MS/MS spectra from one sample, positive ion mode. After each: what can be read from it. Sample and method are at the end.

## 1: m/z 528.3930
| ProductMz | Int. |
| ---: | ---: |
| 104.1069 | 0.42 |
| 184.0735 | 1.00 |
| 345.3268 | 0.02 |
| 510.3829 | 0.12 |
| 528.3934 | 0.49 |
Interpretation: Neutral losses: H2O to 510.3829. Fragments with one fitting formula: 104.1069 C5H14NO+. Possible markers: 104.1069 (choline). Candidate ion formulas, none certain: C28H55N3O4P+, score 0.08. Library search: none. Observed at 7.8 min.

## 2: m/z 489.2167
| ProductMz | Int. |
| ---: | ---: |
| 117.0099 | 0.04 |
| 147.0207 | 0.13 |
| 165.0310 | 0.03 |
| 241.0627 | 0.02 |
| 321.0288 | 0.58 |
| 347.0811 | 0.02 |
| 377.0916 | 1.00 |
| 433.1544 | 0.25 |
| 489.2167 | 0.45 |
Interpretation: Neutral losses: C4H8 to 433.1544. Candidate ion formulas, none certain: C23H39O7P2+, score 0.37; C28H35NaO4P+, score 0.09. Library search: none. Observed at 7.5 min.

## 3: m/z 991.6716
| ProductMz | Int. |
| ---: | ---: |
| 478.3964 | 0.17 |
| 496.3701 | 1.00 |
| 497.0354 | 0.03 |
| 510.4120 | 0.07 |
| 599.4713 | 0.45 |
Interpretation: Ion formula C48H101N2O14P2+; adduct and structure open. This scan alone may not settle the call. Observed at 7.6 min.

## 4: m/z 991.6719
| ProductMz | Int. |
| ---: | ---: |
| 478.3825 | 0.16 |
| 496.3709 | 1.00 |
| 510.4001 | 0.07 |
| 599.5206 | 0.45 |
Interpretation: Ion formula C48H101N2O14P2+; adduct and structure open. This scan alone may not settle the call. Observed at 7.7 min.

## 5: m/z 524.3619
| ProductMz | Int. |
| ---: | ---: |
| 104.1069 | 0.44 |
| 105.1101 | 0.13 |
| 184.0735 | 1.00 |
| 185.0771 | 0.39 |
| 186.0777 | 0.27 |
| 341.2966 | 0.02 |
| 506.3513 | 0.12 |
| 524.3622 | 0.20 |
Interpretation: Ion formula C26H53NO7P+; adduct and structure open. Likely class: Glycerophospholipids. What was isolated is the M+2 isotope of that ion. Observed at 7.8 min.

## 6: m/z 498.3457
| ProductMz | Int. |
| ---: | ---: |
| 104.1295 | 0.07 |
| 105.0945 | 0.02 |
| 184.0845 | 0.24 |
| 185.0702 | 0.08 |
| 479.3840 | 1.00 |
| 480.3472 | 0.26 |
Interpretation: Ion formula probably C24H51NO7P+. What was isolated is the M+2 isotope of that ion. Observed at 7.5 min.

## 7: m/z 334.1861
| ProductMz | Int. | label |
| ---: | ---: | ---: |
| 95.0856 | 0.30 | C7H11+ |
| 97.0646 | 1.00 | C6H9O+ |
| 99.0437 | 0.63 | C5H7O2+ |
| 101.0594 | 0.79 | C5H9O2+ |
| 102.9735 | 0.21 |  |
| 108.1058 | 0.27 |  |
| 109.0652 | 0.39 | C7H9O+ |
| 113.0592 | 0.40 | C6H9O2+ |
| 115.0754 | 0.42 | C6H11O2+ |
| 117.0648 | 0.20 |  |
| 122.0204 | 0.28 |  |
| 123.0803 | 0.41 | C8H11O+ |
| 131.0701 | 0.54 | C6H11O3+ |
| 150.8636 | 0.23 |  |
| 169.0856 | 0.72 | C9H13O3+ (loss of C6H15NO4) |
| 215.1274 | 0.54 | C11H19O4+ (loss of C4H9NO3) |
| 228.9515 | 0.27 |  |
| 234.8009 | 0.26 |  |
Interpretation: Ion formula probably C15H28NO7+. The call may need more than this one scan. Observed at 8.2 min.

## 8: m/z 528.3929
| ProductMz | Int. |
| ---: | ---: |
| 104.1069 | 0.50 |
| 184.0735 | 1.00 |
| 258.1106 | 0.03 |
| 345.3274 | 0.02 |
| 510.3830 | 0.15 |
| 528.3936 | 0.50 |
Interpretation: Neutral losses: H2O to 510.3830. Fragments with one fitting formula: 104.1069 C5H14NO+. Possible markers: 104.1069 (choline). No confident formula. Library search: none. Observed at 7.9 min.

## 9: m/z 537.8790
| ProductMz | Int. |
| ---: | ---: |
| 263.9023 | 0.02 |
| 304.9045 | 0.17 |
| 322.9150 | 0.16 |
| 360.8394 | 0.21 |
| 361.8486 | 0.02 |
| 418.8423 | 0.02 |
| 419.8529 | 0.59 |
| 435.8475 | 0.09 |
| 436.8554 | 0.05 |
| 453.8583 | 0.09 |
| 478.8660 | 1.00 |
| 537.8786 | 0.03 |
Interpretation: Likely inorganic or metal-containing ion. Observed at 8.2 min.

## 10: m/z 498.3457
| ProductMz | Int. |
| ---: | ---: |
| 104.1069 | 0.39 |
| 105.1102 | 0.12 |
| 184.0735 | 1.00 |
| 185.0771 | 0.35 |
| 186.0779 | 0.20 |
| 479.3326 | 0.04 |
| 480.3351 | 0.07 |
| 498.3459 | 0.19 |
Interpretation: Ion formula probably C24H51NO7P+. What was isolated is the M+2 isotope of that ion. Observed at 7.5 min.

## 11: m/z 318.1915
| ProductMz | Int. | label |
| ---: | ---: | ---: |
| 95.0853 | 0.06 | C7H11+ |
| 97.0647 | 0.45 | C6H9O+ |
| 99.0439 | 1.00 | C5H7O2+ |
| 101.0595 | 0.14 | C5H9O2+ |
| 109.0650 | 0.05 | C7H9O+ |
| 109.1013 | 0.04 |  |
| 111.0436 | 0.05 | C6H7O2+ |
| 111.0798 | 0.04 | C7H11O+ |
| 113.0597 | 0.10 | C6H9O2+ |
| 115.0754 | 0.35 | C6H11O2+ |
| 123.0803 | 0.07 | C8H11O+ (loss of C7H17NO5) |
| 125.0594 | 0.04 | C7H9O2+ (loss of C8H19NO4) |
| 127.0756 | 0.04 | C7H11O2+ (loss of C8H17NO4) |
| 127.9263 | 0.02 |  |
| 137.0969 | 0.05 | C9H13O+ (loss of C6H15NO5) |
| 141.0909 | 0.05 | C8H13O2+ (loss of C7H15NO4) |
| 141.8640 | 0.03 |  |
| 145.0493 | 0.05 | C6H9O4+ (loss of C9H19NO2) |
| 157.0860 | 0.36 | C8H13O3+ (loss of C7H15NO3) |
| 165.0904 | 0.04 | C10H13O2+ (loss of C5H15NO4) |
| 169.0867 | 0.08 | C9H13O3+ (loss of C6H15NO3) |
| 183.1011 | 0.03 |  |
| 206.9341 | 0.02 |  |
| 229.1452 | 0.02 |  |
| 234.8172 | 0.02 |  |
| 236.8599 | 0.02 |  |
| 276.8184 | 0.05 |  |
Interpretation: Ion C15H28NO6+, likely [M+NH4]+ of C15H24O6; structure open. Observed at 7.5 min.
Structure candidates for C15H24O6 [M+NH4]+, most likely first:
- 11% CC=COC1C(C2COC(C)(C)O2)OC2OC(C)(C)OC21
- 89% not listed

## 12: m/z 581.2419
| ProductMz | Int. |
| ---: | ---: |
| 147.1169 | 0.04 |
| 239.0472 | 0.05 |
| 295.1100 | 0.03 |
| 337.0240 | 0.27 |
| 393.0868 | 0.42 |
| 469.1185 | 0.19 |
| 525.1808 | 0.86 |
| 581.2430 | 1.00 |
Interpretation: Neutral losses: C4H8 to 525.1808. Fragments with one fitting formula: 147.1169 C11H15+. Candidate ion formulas, none certain: C29H43O8P2+, score 0.14. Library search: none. Observed at 8.1 min.

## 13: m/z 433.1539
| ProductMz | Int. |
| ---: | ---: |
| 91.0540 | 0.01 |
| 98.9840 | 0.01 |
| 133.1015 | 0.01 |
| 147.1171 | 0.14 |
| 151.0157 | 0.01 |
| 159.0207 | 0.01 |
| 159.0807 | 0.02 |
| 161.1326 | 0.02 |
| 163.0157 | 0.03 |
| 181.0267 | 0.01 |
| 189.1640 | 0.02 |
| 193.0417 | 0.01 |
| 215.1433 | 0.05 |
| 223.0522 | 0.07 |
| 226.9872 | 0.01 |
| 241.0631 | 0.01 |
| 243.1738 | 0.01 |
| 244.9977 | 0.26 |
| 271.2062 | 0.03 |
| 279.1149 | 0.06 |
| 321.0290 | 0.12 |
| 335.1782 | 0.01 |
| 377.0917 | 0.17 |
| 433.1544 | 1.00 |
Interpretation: Neutral losses: C4H8 to 377.0917. Fragments with one fitting formula: 161.1326 C12H17+, 147.1171 C11H15+. Candidate ion formulas, none certain: C19H31O7P2+, score 0.33. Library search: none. Observed at 7.7 min.

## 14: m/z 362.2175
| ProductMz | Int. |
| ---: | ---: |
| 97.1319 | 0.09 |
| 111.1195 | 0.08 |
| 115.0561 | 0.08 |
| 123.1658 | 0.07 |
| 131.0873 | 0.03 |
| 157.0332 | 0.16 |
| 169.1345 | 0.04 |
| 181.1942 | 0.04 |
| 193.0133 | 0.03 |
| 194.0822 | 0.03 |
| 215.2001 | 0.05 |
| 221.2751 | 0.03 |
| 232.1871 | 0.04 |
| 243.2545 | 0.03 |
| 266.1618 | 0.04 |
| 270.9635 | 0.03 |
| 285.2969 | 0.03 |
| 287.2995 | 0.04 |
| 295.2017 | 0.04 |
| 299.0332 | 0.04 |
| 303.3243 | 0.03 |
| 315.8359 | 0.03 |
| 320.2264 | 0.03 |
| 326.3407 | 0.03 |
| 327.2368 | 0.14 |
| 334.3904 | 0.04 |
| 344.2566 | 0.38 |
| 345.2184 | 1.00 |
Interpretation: Ion formula C17H32NO7+; adduct and structure open. This scan alone may not settle the call. Observed at 7.5 min.

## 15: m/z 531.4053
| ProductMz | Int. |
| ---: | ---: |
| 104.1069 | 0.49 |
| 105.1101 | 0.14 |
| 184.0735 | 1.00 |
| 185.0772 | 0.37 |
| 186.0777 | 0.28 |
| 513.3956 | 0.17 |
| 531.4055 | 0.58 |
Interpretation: Neutral losses: H2O to 513.3956. Fragments with one fitting formula: 104.1069 C5H14NO+. Possible markers: 104.1069 (choline). No confident formula. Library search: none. Observed at 7.8 min.

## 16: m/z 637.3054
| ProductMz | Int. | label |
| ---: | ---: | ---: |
| 337.0240 | 0.06 | C11H15O8P2+ |
| 393.0865 | 0.15 | C15H23O8P2+ |
| 469.1182 | 0.04 | C21H27O8P2+ (loss of C12H24) |
| 525.1805 | 0.37 | C25H35O8P2+ (loss of C8H16) |
| 581.2427 | 1.00 | C29H43O8P2+ (loss of C4H8) |
| 637.3058 | 0.12 | C33H51O8P2+ precursor |
Interpretation: Ion formula probably C33H51O8P2+. This ion alone may not settle the call. Observed at 8.1 min.

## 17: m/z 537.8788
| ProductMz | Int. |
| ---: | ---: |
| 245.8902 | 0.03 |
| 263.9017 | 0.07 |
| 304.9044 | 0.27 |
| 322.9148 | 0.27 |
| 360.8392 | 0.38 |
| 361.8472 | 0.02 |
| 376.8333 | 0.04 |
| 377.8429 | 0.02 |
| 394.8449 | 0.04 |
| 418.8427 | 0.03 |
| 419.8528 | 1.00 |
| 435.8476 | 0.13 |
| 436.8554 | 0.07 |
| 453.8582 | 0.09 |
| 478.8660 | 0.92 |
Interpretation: Likely inorganic or metal-containing ion. Observed at 7.7 min.

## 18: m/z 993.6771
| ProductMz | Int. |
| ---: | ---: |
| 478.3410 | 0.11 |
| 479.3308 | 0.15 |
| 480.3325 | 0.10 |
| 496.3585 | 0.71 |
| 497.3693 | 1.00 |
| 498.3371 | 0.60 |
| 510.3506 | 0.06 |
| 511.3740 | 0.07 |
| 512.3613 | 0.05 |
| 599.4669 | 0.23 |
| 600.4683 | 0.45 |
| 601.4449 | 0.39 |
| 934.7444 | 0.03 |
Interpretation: Ion formula probably C48H101N2O14P2+. What was isolated is the M+2 isotope of that ion. Observed at 7.6 min.

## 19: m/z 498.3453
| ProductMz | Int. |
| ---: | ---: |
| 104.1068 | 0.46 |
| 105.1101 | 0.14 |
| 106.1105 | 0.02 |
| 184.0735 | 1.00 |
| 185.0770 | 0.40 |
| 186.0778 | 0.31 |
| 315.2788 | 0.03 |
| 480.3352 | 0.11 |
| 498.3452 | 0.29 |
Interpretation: Neutral losses: H2O to 480.3352. Fragments with one fitting formula: 104.1068 C5H14NO+. Possible markers: 104.1068 (choline). No confident formula. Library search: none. Observed at 7.7 min.

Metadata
Organism or sample type: Homo sapiens
MS platform: LTQ Velos ETD
Material: blood plasma
Method: LC-MS/MS lipidomics positive mode
Clinical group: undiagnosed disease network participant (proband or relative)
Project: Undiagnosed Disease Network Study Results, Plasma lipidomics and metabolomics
